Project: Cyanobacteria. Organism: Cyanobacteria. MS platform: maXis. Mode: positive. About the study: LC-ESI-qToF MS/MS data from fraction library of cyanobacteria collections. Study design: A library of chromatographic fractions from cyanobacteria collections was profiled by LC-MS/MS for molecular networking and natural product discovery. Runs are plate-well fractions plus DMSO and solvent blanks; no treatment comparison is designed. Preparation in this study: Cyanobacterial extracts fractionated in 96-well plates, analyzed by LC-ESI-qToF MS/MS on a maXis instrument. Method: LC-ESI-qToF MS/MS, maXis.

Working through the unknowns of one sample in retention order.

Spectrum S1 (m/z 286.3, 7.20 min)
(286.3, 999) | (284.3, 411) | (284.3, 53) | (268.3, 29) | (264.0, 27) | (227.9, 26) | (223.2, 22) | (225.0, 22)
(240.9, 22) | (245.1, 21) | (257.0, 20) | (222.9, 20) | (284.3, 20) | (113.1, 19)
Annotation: Best ion formula, uncertain: C18H40NO+. This scan alone may not settle the call.

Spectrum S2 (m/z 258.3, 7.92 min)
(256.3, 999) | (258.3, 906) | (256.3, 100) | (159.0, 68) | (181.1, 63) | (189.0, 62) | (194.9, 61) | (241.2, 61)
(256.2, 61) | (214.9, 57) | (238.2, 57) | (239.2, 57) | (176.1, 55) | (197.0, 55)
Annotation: Best ion formula, uncertain: C16H36NO+.

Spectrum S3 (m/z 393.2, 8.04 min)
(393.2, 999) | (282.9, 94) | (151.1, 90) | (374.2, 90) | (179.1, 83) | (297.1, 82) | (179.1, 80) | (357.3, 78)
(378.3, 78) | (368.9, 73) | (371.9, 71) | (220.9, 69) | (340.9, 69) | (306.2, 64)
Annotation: Best ion formula, uncertain: C24H34NaO3+. This ion alone may not settle the call.

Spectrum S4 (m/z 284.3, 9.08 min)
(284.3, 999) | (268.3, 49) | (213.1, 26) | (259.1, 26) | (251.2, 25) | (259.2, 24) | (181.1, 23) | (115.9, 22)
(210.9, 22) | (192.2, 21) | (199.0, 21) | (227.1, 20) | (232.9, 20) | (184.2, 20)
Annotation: Best ion formula, uncertain: C18H38NO+. This scan alone may not settle the call.

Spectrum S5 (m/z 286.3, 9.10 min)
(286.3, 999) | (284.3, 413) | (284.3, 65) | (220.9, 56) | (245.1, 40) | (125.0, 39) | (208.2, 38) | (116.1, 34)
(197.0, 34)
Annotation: Best ion formula, uncertain: C18H40NO+. This scan alone may not settle the call.

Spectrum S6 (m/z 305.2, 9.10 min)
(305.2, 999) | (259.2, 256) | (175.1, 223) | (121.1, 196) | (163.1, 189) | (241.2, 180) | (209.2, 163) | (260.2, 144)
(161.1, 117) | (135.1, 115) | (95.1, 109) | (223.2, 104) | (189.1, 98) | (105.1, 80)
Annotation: The ion is C20H33O2+.

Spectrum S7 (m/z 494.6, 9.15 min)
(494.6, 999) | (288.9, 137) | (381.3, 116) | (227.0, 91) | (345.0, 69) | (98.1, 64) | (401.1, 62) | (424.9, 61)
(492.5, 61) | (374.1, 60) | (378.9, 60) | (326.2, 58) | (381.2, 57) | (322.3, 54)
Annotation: Best ion formula, uncertain: C34H72N+. This scan alone may not settle the call.

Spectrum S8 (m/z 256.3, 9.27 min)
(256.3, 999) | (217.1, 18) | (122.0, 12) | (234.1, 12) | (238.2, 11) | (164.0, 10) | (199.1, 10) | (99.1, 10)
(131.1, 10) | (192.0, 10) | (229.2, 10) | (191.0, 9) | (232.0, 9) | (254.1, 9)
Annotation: Best ion formula, uncertain: C16H34NO+. This scan alone may not settle the call.

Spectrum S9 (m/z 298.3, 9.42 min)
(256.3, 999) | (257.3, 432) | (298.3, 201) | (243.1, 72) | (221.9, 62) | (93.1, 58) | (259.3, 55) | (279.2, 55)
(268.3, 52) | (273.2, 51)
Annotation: C19H40NO+; most likely C19H39NO as [M+H]+. No structure assigned. This scan alone may not settle the call. Estimated probability 0.81.
Structure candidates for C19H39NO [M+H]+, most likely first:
  Palmitoylisopropylamide, CCCCCCCCCCCCCCCC(=O)NC(C)C: 0.30
  Hexadecanoic acid propylamide, CCCCCCCCCCCCCCCC(=O)NCCC: 0.03
  none of these: 0.67

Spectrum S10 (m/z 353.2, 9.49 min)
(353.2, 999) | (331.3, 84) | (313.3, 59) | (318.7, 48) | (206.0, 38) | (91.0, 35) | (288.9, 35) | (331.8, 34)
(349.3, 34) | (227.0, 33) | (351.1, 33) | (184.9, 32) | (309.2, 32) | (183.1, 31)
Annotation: The ion is C22H34NaO2+. This ion alone may not settle the call.

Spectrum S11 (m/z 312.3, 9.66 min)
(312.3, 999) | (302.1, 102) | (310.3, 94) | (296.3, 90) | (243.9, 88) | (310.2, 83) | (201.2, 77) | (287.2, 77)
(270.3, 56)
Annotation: Best ion formula, uncertain: C20H42NO+. This scan alone may not settle the call.

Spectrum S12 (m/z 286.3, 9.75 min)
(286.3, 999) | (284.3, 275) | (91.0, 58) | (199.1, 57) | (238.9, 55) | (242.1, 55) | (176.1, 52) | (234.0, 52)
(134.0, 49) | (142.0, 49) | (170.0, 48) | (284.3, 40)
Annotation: Best ion formula, uncertain: C18H40NO+. This scan alone may not settle the call.

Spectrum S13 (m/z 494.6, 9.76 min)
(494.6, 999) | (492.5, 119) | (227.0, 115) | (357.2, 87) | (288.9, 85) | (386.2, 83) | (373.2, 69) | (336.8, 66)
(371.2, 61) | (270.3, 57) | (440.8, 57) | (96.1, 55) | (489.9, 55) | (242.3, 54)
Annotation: Best ion formula, uncertain: C34H72N+.

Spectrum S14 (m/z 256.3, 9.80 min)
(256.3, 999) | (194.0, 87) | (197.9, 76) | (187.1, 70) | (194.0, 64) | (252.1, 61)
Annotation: Best ion formula, uncertain: C17H38N+.

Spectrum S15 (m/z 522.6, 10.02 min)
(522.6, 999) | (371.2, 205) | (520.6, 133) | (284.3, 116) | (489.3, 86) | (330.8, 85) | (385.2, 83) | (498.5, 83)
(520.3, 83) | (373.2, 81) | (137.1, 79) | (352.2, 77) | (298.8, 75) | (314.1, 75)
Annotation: Best ion formula, uncertain: C36H76N+. This scan alone may not settle the call.
